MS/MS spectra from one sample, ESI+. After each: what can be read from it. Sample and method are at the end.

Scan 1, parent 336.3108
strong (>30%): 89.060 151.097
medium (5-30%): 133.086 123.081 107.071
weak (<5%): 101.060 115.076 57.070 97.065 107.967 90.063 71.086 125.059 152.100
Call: Likely Triethylene Glycol Monododecyl Ether, CCCCCCCCCCCCOCCOCCOCCO or a close isomer (C18H38O4, [M+NH4]+). RT 6.4 min.
Annotated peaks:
101.060: C5H9O2+
107.071: C4H11O3+
151.097: C6H15O4+
Ranked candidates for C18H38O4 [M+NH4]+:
Triethylene Glycol Monododecyl Ether, CCCCCCCCCCCCOCCOCCOCCO 0.77
2-[2-(2-dodecan-2-yloxyethoxy)ethoxy]ethanol, CCCCCCCCCCC(C)OCCOCCOCCO 0.05
2-[2-(2-dodecan-3-yloxyethoxy)ethoxy]ethanol, CCCCCCCCCC(CC)OCCOCCOCCO 0.04
not listed 0.14

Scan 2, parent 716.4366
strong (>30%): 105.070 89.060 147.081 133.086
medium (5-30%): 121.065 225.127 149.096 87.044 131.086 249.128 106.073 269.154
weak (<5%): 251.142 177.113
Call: Ion formula probably C40H62NO10+. RT 6.0 min.
Annotated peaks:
87.044: C4H7O2+
105.070: C8H9+
121.065: C8H9O+
131.086: C10H11+
147.081: C10H11O+
149.096: C10H13O+
225.127: C16H17O+
249.128: C18H17O+
269.154: C18H21O2+

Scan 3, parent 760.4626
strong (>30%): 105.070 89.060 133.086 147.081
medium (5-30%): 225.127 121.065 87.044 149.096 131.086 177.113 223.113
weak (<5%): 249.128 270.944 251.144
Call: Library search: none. No confident formula. Fragments with one fitting formula: 149.096 C10H13O+, 133.086 C6H13O3+, 131.086 C10H11+, 121.065 C8H9O+, 105.070 C8H9+, 89.060 C4H9O2+, 87.044 C4H7O2+. Often a marker: 133.086 (polyethylene glycol unit), 89.060 (polyethylene glycol unit); isomers are possible. RT 6.0 min.

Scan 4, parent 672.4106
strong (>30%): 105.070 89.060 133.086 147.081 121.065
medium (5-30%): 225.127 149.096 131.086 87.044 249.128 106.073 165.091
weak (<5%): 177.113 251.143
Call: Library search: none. Formula candidates: C38H58NO9+ 0.61. Under C38H58NO9+: fragment formulas: 251.143 C18H19O+, 249.128 C18H17O+, 225.127 C16H17O+, 165.091 C10H13O2+, 149.096 C10H13O+, 147.081 C10H11O+, 131.086 C10H11+, 121.065 C8H9O+, 105.070 C8H9+, 87.044 C4H7O2+. RT 6.0 min.

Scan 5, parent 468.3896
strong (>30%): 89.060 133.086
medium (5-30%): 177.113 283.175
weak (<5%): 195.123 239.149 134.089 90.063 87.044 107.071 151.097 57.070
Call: C24H54NO7+; most likely C24H50O7 as [M+NH4]+. No structure assigned. Class: Organooxygen compounds. RT 6.3 min.
Annotated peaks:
283.175: C12H27O7+
Ranked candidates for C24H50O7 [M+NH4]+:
Hexaethylene glycol monododecyl ether, CCCCCCCCCCCCOCCOCCOCCOCCOCCOCCO 0.15
CCCCCCCCCCC(C)OCCOCCOCCOCCOCCOCCO (in silico) 0.05
CCCCCCCC(CCCC)OCCOCCOCCOCCOCCOCCO 0.04
not listed 0.76

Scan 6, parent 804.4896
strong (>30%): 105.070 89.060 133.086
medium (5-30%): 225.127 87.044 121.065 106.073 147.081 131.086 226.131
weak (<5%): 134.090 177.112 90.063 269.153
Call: C44H70NO12+; most likely C44H66O12 as [M+NH4]+. No structure assigned. RT 6.0 min.
Annotated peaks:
87.044: C4H7O2+
105.070: C8H9+
121.065: C8H9O+
131.086: C10H11+
147.081: C10H11O+
225.127: C16H17O+

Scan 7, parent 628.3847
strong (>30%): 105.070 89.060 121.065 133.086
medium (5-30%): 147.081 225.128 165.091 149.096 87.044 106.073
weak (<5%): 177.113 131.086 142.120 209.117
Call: Ion formula probably C36H54NO8+. A better scan would help confirm this. RT 6.1 min.
Annotated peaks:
87.044: C4H7O2+
105.070: C8H9+
121.065: C8H9O+
131.086: C10H11+
147.081: C10H11O+
149.096: C10H13O+
165.091: C10H13O2+
225.128: C16H17O+

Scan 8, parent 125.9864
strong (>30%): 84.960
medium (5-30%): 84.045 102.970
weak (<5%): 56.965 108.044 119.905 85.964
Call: Likely calcium adduct ion: CaC3H4NO2+. RT 6.3 min.

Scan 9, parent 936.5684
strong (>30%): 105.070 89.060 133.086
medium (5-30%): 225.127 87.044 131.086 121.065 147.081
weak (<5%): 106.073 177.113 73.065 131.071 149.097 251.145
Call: Ion formula probably C50H82NO15+. RT 6.0 min.
Annotated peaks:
87.044: C4H7O2+
89.060: C4H9O2+
105.070: C8H9+
121.065: C8H9O+
131.086: C10H11+
133.086: C6H13O3+
147.081: C10H11O+
225.127: C16H17O+

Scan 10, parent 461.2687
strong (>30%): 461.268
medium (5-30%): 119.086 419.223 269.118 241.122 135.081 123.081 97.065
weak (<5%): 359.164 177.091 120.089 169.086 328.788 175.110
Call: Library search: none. Formula candidates: C30H37O4+ 0.77; C22H41N2O6S+ 0.22. If right, neutral C30H36O4, [M+H]+. Under C30H37O4+: main product ions: 419.223 C27H31O4+, 359.164 C24H23O3+, 269.118 C17H17O3+, 241.122 C16H17O2+, 177.091 C11H13O2+, 169.086 C9H13O3+, 135.081 C9H11O+, 119.086 C9H11+, 97.065 C6H9O+. Losses from the precursor: C3H6 to 419.223. RT 6.3 min.

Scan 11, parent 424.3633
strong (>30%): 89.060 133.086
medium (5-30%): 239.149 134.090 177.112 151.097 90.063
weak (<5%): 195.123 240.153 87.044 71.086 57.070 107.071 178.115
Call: Likely Laureth-5, CCCCCCCCCCCCOCCOCCOCCOCCOCCO or a close isomer (C22H46O6, [M+NH4]+). RT 6.4 min.
Annotated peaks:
151.097: C6H15O4+
195.123: C8H19O5+
239.149: C10H23O6+
Ranked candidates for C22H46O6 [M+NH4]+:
Laureth-5, CCCCCCCCCCCCOCCOCCOCCOCCOCCO 0.49
CCCCCCCCCCC(C)OCCOCCOCCOCCOCCO 0.17
CCCCCCCCCC(CC)OCCOCCOCCOCCOCCO 0.09
CCCCCCCC(CCCC)OCCOCCOCCOCCOCCO 0.04
not listed 0.21

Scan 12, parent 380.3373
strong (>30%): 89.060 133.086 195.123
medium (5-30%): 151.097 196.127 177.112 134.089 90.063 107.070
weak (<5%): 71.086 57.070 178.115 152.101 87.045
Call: Tentatively 3,6,9,12-Tetraoxatetracosan-1-ol, CCCCCCCCCCCCOCCOCCOCCOCCO or a related isomer (C20H42O5, [M+NH4]+). RT 6.4 min.
Annotated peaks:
107.070: C4H11O3+
151.097: C6H15O4+
195.123: C8H19O5+
Ranked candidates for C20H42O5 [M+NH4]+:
3,6,9,12-Tetraoxatetracosan-1-ol, CCCCCCCCCCCCOCCOCCOCCOCCO 0.69
2-[2-[2-(2-dodecan-2-yloxyethoxy)ethoxy]ethoxy]ethanol, CCCCCCCCCCC(C)OCCOCCOCCOCCO 0.09
2-[2-[2-(2-dodecan-3-yloxyethoxy)ethoxy]ethoxy]ethanol, CCCCCCCCCC(CC)OCCOCCOCCOCCO 0.06
not listed 0.16

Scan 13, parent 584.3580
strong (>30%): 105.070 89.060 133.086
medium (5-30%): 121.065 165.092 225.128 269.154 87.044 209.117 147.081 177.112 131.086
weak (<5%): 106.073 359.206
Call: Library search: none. Formula candidates: C34H50NO7+ 0.59. Under C34H50NO7+: peaks explained: 269.154 C18H21O2+, 225.128 C16H17O+, 209.117 C12H17O3+, 165.092 C10H13O2+, 147.081 C10H11O+, 131.086 C10H11+, 121.065 C8H9O+, 105.070 C8H9+, 87.044 C4H7O2+. RT 6.1 min.

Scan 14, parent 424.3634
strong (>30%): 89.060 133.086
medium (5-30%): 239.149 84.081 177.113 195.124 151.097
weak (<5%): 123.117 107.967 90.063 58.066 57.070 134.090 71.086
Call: Likely Laureth-5, CCCCCCCCCCCCOCCOCCOCCOCCOCCO or a close isomer (C22H46O6, [M+NH4]+). RT 6.4 min.
Annotated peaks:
151.097: C6H15O4+
195.124: C8H19O5+
239.149: C10H23O6+
Ranked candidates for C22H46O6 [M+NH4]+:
Laureth-5, CCCCCCCCCCCCOCCOCCOCCOCCOCCO 0.48
CCCCCCCCCCC(C)OCCOCCOCCOCCOCCO 0.17
CCCCCCCCCC(CC)OCCOCCOCCOCCOCCO 0.09
CCCCCCCC(CCCC)OCCOCCOCCOCCOCCO 0.04
not listed 0.22

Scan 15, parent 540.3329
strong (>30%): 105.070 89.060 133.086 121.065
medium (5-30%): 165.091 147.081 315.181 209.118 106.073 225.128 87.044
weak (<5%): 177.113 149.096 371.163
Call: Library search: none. No confident formula. Fragments with one fitting formula: 133.086 C6H13O3+, 121.065 C8H9O+, 105.070 C8H9+, 89.060 C4H9O2+, 87.044 C4H7O2+. Often a marker: 133.086 (polyethylene glycol unit), 89.060 (polyethylene glycol unit); isomers are possible. RT 6.1 min.

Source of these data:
Source: Homo sapiens
Acquired on: Q Exactive
Preparation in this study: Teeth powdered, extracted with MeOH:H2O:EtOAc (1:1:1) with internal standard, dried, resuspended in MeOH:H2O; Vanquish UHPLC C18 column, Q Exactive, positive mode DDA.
Treatment: peroxymonosulfate bleaching
Method: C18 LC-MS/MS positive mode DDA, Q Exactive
Material: tooth crown (enamel and dentin)
Title: phase 3 300 human teeth samples
Accession: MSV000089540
